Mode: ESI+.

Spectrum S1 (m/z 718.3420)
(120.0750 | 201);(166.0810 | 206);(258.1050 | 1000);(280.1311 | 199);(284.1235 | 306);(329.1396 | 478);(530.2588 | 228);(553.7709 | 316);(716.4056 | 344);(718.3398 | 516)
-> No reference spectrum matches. No confident formula. RT 3.5 min.

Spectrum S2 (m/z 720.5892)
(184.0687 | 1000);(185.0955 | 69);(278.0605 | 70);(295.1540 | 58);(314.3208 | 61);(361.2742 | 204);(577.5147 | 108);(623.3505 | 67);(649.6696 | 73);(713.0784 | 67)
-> Ion formula probably C40H83NO7P+. Much of the strong signal is not assigned to this ion. RT 6.5 min.

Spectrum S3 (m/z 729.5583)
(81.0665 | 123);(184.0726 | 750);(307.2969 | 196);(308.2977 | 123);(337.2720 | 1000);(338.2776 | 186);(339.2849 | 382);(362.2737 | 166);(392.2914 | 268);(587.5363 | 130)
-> Ion formula probably C41H79NO7P+. What was isolated is the M+1 isotope of that ion. Estimated probability 0.73. RT 6.9 min.

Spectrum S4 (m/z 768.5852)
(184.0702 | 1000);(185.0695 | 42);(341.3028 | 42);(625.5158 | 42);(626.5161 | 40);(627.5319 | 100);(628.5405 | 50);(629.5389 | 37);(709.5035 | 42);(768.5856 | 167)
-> Ion formula probably C44H83NO7P+. RT 7.3 min.

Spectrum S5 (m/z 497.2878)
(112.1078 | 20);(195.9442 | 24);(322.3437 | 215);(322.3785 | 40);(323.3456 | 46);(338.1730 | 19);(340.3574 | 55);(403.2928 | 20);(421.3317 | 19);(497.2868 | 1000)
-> The ion is C28H42NaO6+. This ion alone may not settle the call. RT 8.3 min.

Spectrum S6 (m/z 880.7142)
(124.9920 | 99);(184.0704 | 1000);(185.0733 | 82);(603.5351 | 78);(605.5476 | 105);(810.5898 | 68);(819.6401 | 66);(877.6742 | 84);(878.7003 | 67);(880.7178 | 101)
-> Ion formula probably C52H99NO7P+. RT 8.8 min.

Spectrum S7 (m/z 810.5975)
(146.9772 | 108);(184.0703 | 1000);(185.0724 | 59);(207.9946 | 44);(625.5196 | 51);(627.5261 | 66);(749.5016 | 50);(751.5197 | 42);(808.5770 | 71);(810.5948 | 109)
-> The ion is C46H85NO8P+. RT 9.0 min.

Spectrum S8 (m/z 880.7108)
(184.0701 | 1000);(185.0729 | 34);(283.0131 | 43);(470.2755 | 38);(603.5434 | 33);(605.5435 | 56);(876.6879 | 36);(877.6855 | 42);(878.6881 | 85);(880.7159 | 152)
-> Ion formula probably C52H99NO7P+. RT 9.2 min.

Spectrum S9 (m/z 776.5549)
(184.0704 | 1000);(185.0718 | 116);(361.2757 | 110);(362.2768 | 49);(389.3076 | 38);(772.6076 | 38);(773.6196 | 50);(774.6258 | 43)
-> Ion formula probably C45H79NO7P+. RT 9.5 min.

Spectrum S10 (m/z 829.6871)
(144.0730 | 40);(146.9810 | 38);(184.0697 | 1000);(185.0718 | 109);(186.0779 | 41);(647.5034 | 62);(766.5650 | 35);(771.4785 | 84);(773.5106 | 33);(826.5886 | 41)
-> Ion formula probably C48H95NO7P+. What was isolated is the M+1 isotope of that ion. RT 10.0 min.

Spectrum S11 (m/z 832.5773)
(184.0712 | 1000);(361.2751 | 106);(647.5045 | 118);(649.5243 | 82);(747.4885 | 86) = C43H72O8P+;(772.4972 | 93);(773.5037 | 85) = C45H74O8P+;(774.4951 | 101);(830.5656 | 120);(832.5866 | 174) = C48H83NO8P+ precursor
-> Ion C48H83NO8P+, likely [M+H]+ of C48H82NO8P; structure open. Likely class: Glycerophospholipids. This scan alone may not settle the call. Estimated probability 0.84. RT 10.0 min.

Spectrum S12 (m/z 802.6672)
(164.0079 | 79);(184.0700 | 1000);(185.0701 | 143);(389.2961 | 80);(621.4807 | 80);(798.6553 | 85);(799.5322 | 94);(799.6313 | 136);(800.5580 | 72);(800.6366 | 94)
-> Ion formula probably C46H93NO7P+. RT 10.3 min.

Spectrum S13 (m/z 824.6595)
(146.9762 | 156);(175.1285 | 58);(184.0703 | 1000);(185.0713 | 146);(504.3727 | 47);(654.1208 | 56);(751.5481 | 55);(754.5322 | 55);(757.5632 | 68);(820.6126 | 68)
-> Ion formula probably C48H91NO7P+. This scan alone may not settle the call. RT 10.4 min.

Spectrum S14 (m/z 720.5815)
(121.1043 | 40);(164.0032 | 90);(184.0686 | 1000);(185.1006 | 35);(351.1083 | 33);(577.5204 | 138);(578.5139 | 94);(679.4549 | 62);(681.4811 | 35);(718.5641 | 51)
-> Ion formula probably C40H83NO7P+. This scan alone may not settle the call. Much of the strong signal is not assigned to this ion. RT 10.9 min.

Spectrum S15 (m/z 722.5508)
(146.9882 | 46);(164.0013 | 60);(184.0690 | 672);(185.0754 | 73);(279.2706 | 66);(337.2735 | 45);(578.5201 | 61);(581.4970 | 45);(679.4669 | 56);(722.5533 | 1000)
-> Ion formula probably C42H76NO8+. This scan alone may not settle the call. RT 10.9 min.

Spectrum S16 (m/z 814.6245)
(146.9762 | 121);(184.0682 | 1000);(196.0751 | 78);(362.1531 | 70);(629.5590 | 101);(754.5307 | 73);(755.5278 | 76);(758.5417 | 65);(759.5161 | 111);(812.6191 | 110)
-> The ion is C46H89NO8P+. This scan alone may not settle the call. Much of the strong signal is not assigned to this ion. RT 11.0 min.

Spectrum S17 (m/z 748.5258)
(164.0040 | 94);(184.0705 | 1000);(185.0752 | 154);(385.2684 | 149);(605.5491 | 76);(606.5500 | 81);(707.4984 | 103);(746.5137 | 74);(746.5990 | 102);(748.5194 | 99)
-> Ion formula probably C43H75NO7P+. RT 11.3 min.

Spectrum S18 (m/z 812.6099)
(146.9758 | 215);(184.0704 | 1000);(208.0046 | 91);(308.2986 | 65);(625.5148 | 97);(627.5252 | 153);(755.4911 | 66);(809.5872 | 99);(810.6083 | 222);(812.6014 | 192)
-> Ion formula probably C46H87NO8P+. RT 11.3 min.

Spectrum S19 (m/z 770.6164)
(146.9761 | 178);(184.0702 | 1000);(573.4895 | 124);(601.5311 | 70);(605.5509 | 73);(671.5126 | 81) = C37H72N2O6P+;(681.4814 | 93);(731.4887 | 73);(768.6191 | 134);(770.6069 | 167) = C43H85N3O6P+ precursor
-> Ion formula probably C43H85N3O6P+. Estimated probability 0.53. RT 11.8 min.

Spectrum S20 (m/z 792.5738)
(123.1136 | 83);(184.0716 | 1000);(185.0771 | 262);(185.1285 | 81);(186.0750 | 71);(339.3143 | 80);(363.2923 | 98);(457.2360 | 118);(644.5405 | 66);(651.5327 | 70) = C36H76O7P+
-> A weak lead: PS 36:0, C42H82NO10P, [M+H]+. Estimated probability 0.64. RT 11.8 min.

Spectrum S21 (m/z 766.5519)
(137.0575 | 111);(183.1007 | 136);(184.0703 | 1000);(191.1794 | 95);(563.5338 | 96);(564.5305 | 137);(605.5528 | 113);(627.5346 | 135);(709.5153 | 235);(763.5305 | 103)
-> Ion formula probably C40H81NO10P+. This scan alone may not settle the call. RT 11.8 min.

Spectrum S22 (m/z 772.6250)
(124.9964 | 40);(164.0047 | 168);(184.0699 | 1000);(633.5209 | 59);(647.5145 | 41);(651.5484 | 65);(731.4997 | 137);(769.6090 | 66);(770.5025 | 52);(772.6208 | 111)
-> The ion is C44H87NO7P+. This scan alone may not settle the call. RT 11.9 min.

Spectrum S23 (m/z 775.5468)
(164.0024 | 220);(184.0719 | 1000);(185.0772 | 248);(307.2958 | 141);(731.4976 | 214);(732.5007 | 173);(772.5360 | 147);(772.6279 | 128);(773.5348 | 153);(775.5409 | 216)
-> Ion formula probably C45H77NO7P+. What was isolated is the M+1 isotope of that ion. Estimated probability 0.62. RT 12.5 min.

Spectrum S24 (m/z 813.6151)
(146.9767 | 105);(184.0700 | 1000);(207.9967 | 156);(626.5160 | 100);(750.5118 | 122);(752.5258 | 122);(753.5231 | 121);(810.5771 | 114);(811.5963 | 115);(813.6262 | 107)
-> Ion formula probably C46H87NO8P+. What was isolated is the M+1 isotope of that ion. RT 13.0 min.

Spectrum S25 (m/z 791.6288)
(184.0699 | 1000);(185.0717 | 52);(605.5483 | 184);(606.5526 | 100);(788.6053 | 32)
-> Ion formula probably C44H89NO8P+. What was isolated is the M+1 isotope of that ion. RT 13.2 min.

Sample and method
Source: Homo sapiens
Instrument: maXis
Preparation in this study: Sputum extracted with ethyl acetate then methanol, diluted in methanol with ampicillin internal standard; Bruker maXis Impact II LC-MS/MS, Kinetex C18 UPLC column, 14 min water-acetonitrile gradient.
Extract: ethyl acetate and methanol
Material: sputum
Method: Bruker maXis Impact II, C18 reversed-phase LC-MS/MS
Clinical group: cystic fibrosis
Title: Longitudinal CF Sputum Samples
MassIVE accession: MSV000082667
